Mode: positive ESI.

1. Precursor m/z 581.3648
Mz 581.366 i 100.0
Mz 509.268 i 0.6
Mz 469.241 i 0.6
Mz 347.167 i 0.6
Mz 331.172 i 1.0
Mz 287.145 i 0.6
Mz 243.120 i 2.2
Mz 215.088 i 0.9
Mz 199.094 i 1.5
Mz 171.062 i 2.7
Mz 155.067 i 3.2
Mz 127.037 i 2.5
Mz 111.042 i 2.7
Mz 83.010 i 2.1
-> Tentatively Anapoe-X-114, CC(C)(C)CC(C)(C)c1ccc(OCCOCCOCCOCCOCCOCCOCCOCCO)cc1 (C30H54O9, [M+Na]+). Class: Benzene and substituted derivatives.
Peak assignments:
83.010 C2H4NaO2+
111.042 C4H8NaO2+
127.037 C4H8NaO3+
155.067 C6H12NaO3+
199.094 C8H16NaO4+
243.120 C10H20NaO5+
287.145 C21H19O+
331.172 C14H28NaO7+
347.167 C14H28NaO8+
469.241 C22H38NaO9+ loss of C8H16
581.366 precursor
Possible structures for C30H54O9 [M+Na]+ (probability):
Anapoe-X-114, CC(C)(C)CC(C)(C)c1ccc(OCCOCCOCCOCCOCCOCCOCCOCCO)cc1: 64%
none of these: 36%

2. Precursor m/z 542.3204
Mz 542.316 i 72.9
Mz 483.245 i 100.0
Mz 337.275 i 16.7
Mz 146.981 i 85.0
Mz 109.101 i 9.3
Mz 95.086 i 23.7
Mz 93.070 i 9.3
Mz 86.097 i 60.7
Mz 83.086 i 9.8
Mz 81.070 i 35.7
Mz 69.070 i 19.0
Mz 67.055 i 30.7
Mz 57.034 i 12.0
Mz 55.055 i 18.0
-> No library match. Formula: undetermined. By mass alone: 109.101 C8H13+, 95.086 C7H11+, 93.070 C7H9+, 86.097 C5H12N+, 83.086 C6H11+, 81.070 C6H9+, 69.070 C5H9+, 67.055 C5H7+, 57.034 C3H5O+, 55.055 C4H7+. Often a marker: 86.097 (leucine or isoleucine immonium); isomers are possible.

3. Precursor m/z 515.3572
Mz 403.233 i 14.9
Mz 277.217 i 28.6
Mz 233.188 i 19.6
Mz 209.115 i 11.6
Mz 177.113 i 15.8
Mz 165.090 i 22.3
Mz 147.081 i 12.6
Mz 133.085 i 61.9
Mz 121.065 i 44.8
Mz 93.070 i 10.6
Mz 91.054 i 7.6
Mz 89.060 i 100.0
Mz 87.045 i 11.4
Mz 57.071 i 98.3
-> [M+H]+ of C28H50O8, probably CC(C)(C)CC(C)(C)c1ccc(OCCOCCOCCOCCOCCOCCOCCO)cc1. Class: Benzene and substituted derivatives.
Peak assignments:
57.071 C4H9+ from *C(C)(C)C
87.045 C4H7O2+
91.054 C7H7+
93.070 C7H9+
121.065 C8H9O+
147.081 C10H11O+
165.090 C10H13O2+
277.217 C18H29O2+ from *CCOCCOc1ccc(C(C)(C)CC(C)(C)C)cc1
403.233 C20H35O8+ from *c1ccc(OCCOCCOCCOCCOCCOCCOCCO)cc1
Possible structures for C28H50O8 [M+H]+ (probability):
CC(C)(C)CC(C)(C)c1ccc(OCCOCCOCCOCCOCCOCCOCCO)cc1: 72%
none of these: 28%

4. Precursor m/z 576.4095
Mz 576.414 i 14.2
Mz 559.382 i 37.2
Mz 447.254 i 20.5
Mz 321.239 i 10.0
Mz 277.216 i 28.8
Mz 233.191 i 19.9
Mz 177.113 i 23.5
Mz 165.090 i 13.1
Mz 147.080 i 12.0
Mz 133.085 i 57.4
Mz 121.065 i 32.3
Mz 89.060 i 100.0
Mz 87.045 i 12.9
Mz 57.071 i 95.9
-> Tentatively Anapoe-X-114, CC(C)(C)CC(C)(C)c1ccc(OCCOCCOCCOCCOCCOCCOCCOCCO)cc1 (C30H54O9, [M+NH4]+).
Peak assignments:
57.071 C4H9+
87.045 C4H7O2+
89.060 C4H9O2+
121.065 C8H9O+
133.085 C6H13O3+
147.080 C10H11O+
165.090 C10H13O2+
177.113 C8H17O4+
233.191 C16H25O+
277.216 C18H29O2+
576.414 precursor
Possible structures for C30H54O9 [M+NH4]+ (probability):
Anapoe-X-114, CC(C)(C)CC(C)(C)c1ccc(OCCOCCOCCOCCOCCOCCOCCOCCO)cc1: 54%
CCCCCCCCc1ccc(OCCOCCOCCOCCOCCOCCOCCOCCO)cc1: 11%
none of these: 35%

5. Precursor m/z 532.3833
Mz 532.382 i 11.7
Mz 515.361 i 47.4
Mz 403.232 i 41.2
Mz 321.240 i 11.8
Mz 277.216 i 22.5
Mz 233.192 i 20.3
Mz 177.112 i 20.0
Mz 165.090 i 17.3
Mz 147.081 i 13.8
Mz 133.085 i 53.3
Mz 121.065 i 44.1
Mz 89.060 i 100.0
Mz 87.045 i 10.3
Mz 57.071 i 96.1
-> [M+NH4]+ of C28H50O8, probably CC(C)(C)CC(C)(C)c1ccc(OCCOCCOCCOCCOCCOCCOCCO)cc1. Class: Benzene and substituted derivatives.
Peak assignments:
57.071 C4H9+ from *C(C)(C)C
87.045 C4H7O2+
121.065 C8H9O+
147.081 C10H11O+
165.090 C10H13O2+
277.216 C18H29O2+ from *CCOCCOc1ccc(C(C)(C)CC(C)(C)C)cc1
403.232 C20H35O8+ from *c1ccc(OCCOCCOCCOCCOCCOCCOCCO)cc1
515.361 C28H51O8+ loss of NH3
532.382 precursor
Possible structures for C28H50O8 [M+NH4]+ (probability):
CC(C)(C)CC(C)(C)c1ccc(OCCOCCOCCOCCOCCOCCOCCO)cc1: 75%
none of these: 25%

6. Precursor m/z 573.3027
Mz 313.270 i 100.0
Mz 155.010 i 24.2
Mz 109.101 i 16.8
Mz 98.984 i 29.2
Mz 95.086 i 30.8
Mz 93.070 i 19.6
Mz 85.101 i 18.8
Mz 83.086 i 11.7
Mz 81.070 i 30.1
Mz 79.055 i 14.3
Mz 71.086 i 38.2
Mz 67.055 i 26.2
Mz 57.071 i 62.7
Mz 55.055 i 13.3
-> Ion formula C25H50O12P+; adduct and structure open. Class: Glycerophospholipids.
Peak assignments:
55.055 C4H7+
57.071 C4H9+
67.055 C5H7+
71.086 C5H11+
79.055 C6H7+
81.070 C6H9+
83.086 C6H11+
85.101 C6H13+
93.070 C7H9+
95.086 C7H11+
98.984 H4O4P+
109.101 C8H13+
155.010 C3H8O5P+

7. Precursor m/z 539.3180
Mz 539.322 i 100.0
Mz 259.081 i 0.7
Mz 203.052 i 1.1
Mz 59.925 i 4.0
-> Tentative composition C27H48NaO9+. This ion alone may not settle the call.

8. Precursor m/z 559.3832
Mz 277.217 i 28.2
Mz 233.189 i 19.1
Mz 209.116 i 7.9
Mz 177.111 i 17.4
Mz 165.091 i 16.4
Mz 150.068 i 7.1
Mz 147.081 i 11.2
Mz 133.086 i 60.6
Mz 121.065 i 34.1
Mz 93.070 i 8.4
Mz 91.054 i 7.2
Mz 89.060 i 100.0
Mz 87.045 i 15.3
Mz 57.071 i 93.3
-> Tentatively Anapoe-X-114, CC(C)(C)CC(C)(C)c1ccc(OCCOCCOCCOCCOCCOCCOCCOCCO)cc1 (C30H54O9, [M+H]+). Class: Benzene and substituted derivatives.
Peak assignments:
57.071 C4H9+
87.045 C4H7O2+
89.060 C4H9O2+
91.054 C7H7+
93.070 C7H9+
121.065 C8H9O+
133.086 C6H13O3+
147.081 C10H11O+
165.091 C10H13O2+
277.217 C18H29O2+
Possible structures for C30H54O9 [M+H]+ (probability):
Anapoe-X-114, CC(C)(C)CC(C)(C)c1ccc(OCCOCCOCCOCCOCCOCCOCCOCCO)cc1: 70%
none of these: 30%
